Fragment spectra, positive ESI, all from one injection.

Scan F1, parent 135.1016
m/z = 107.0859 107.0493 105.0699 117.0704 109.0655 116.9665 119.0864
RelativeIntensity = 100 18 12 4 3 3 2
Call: No annotation. Eluted at 1.9 min.

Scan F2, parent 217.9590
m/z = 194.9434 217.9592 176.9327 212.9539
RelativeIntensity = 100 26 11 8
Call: Likely inorganic or metal-containing ion. Confidence 0.80. Eluted at 1.9 min.

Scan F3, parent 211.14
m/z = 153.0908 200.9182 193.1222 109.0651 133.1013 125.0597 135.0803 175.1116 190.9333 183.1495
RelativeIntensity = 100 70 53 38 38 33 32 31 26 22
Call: Unassigned. Eluted at 1.9 min.

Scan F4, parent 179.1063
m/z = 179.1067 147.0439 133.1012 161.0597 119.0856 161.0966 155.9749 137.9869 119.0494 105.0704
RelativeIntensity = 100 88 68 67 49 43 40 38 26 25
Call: Small ions: 133.1012 C10H13+, 119.0856 C9H11+, 105.0704 C8H9+. Eluted at 1.9 min.

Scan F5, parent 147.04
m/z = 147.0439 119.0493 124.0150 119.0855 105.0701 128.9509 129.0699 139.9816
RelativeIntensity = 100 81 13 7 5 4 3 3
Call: No confident match or formula. Eluted at 2.0 min.

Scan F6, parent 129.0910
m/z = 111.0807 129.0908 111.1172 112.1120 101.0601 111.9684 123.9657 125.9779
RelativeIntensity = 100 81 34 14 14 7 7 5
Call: Small ions: 111.0807 C7H11O+, 101.0601 C5H9O2+. Eluted at 2.0 min.

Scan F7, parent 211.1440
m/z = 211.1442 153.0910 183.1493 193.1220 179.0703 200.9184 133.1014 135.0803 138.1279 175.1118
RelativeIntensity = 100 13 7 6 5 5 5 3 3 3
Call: Small ions: 138.1279 C9H16N+, 135.0803 C9H11O+, 133.1014 C10H13+. Eluted at 2.1 min.

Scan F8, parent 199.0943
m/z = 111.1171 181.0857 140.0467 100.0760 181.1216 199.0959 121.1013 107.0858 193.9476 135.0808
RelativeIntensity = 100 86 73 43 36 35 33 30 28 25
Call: Unassigned. Eluted at 2.1 min.

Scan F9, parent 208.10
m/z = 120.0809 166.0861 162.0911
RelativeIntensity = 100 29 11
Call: Not annotated. Eluted at 2.1 min.

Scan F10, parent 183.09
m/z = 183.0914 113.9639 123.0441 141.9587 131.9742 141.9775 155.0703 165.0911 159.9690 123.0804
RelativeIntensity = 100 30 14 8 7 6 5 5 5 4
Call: Small ions: 155.0703 C8H11O3+, 123.0804 C8H11O+, 123.0441 C7H7O2+. Eluted at 2.1 min.

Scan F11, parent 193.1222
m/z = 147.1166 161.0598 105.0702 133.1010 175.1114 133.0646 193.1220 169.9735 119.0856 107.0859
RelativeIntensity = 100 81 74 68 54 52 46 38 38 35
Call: Small ions: 147.1166 C11H15+, 133.1010 C10H13+, 119.0856 C9H11+, 107.0859 C8H11+, 105.0702 C8H9+. Eluted at 2.1 min.

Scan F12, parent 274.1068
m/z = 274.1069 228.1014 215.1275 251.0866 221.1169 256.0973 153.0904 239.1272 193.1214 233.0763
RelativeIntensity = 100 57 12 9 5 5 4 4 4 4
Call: No confident match or formula. Eluted at 2.2 min.

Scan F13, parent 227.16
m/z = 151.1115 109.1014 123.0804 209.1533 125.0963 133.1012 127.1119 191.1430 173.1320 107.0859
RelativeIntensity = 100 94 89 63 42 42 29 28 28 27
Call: Unassigned. Eluted at 2.2 min.

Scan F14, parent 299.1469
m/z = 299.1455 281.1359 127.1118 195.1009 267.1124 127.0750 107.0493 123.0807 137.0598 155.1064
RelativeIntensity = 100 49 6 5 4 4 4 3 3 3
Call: Small ions: 155.1064 C9H15O2+, 127.1118 C8H15O+, 127.0750 C7H11O2+, 123.0807 C8H11O+, 107.0493 C7H7O+. Eluted at 2.2 min.

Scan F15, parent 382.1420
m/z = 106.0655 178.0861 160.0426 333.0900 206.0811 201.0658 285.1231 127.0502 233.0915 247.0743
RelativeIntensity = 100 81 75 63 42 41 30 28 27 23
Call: Small ions: 127.0502 C5H7N2O2+, 106.0655 C7H8N+. Eluted at 2.2 min.

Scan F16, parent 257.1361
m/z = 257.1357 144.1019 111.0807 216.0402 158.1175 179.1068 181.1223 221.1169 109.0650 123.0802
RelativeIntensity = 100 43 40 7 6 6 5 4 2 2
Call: Unknown. Eluted at 2.3 min.

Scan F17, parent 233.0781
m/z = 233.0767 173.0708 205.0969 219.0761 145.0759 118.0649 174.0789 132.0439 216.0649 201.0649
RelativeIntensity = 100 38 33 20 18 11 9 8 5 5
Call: No annotation. Eluted at 2.3 min.

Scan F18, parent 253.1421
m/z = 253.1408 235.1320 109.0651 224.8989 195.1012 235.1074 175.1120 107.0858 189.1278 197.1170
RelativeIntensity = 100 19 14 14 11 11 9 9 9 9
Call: Small ions: 109.0651 C7H9O+, 107.0858 C8H11+. Eluted at 2.3 min.

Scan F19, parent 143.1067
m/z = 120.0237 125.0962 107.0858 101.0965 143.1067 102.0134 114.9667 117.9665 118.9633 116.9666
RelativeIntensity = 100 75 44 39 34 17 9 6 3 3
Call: Small ions: 125.0962 C8H13O+, 101.0965 C6H13O+. Eluted at 2.3 min.

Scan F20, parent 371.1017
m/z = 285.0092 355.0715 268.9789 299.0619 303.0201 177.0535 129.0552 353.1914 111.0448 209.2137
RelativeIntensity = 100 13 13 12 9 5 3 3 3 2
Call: Likely siloxane background ion. Confidence 0.95. Eluted at 2.3 min.

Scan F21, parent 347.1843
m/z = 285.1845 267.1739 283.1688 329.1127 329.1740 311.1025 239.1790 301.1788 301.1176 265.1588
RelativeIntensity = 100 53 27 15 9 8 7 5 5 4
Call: No confident match or formula. Eluted at 2.3 min.

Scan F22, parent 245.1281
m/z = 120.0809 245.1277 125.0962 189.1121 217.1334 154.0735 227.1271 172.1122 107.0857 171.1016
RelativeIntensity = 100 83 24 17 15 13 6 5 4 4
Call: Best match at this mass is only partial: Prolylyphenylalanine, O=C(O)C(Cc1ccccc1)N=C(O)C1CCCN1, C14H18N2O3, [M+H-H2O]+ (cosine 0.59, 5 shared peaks). Small ions: 172.1122 C12H14N+, 125.0962 C8H13O+, 120.0809 C8H10N+. Often a marker: 120.0809 (phenylalanine immonium); isomers are possible. Eluted at 2.4 min.

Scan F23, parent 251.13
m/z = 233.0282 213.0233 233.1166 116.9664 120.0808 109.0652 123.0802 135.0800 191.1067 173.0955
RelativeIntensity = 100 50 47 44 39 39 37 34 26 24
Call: Small ions: 120.0808 C8H10N+, 109.0652 C7H9O+. Often a marker: 120.0808 (phenylalanine immonium); isomers are possible. Eluted at 2.4 min.

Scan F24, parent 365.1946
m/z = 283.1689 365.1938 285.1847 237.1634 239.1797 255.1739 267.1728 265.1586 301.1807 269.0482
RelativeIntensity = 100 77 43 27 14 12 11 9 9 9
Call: Unassigned. Eluted at 2.4 min.

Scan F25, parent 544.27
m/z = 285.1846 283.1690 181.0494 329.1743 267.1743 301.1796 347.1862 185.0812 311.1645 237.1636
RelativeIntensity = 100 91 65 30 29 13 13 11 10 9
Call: Unknown. Eluted at 2.4 min.

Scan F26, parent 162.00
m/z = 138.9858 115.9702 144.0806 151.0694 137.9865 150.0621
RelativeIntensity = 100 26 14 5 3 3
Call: Likely inorganic or metal-containing ion. Confidence 0.80. Eluted at 2.4 min.

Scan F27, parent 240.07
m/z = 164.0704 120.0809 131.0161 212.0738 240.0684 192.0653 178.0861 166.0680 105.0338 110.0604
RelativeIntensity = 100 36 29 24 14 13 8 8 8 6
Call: Small ions: 120.0809 C8H10N+, 110.0604 C6H8NO+. Often a marker: 120.0809 (phenylalanine immonium); isomers are possible. Eluted at 2.4 min.

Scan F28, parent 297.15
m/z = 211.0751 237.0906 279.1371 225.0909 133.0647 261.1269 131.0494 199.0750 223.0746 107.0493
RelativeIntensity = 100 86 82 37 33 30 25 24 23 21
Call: Probably not a sample metabolite as such: calcium adduct ion, CaC16H26ONa+. Confidence 0.53. Eluted at 2.5 min.

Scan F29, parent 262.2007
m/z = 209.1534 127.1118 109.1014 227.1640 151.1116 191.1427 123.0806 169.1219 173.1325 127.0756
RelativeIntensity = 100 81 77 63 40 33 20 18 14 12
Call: Small ions: 127.1118 C8H15O+. Eluted at 2.5 min.

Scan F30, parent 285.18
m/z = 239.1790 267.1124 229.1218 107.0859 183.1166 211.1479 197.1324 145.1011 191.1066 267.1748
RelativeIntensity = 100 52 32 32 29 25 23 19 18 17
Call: Small ions: 107.0859 C8H11+. Eluted at 2.5 min.

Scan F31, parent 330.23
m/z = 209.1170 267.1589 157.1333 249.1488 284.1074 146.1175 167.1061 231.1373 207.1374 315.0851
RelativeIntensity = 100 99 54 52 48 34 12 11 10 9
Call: Small ions: 157.1333 C8H17N2O+. Eluted at 2.6 min.

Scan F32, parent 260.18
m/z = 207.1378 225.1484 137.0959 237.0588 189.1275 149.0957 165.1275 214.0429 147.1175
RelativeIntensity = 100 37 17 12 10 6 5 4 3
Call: No confident match or formula. Eluted at 2.7 min.

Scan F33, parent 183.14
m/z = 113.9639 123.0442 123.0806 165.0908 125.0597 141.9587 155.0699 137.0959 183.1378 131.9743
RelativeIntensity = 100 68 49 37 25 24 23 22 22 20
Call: Small ions: 123.0806 C8H11O+. Eluted at 2.7 min.

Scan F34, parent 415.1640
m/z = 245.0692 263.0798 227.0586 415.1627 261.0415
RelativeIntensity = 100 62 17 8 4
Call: No confident match or formula. Eluted at 2.7 min.

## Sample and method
The study covers: Homo sapiens, Felis catus
Instrument: qExactive
Method: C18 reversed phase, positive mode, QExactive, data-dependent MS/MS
Extract: 70% methanol swab extract
Data set: Fermentation Festival Samples GNPS
MassIVE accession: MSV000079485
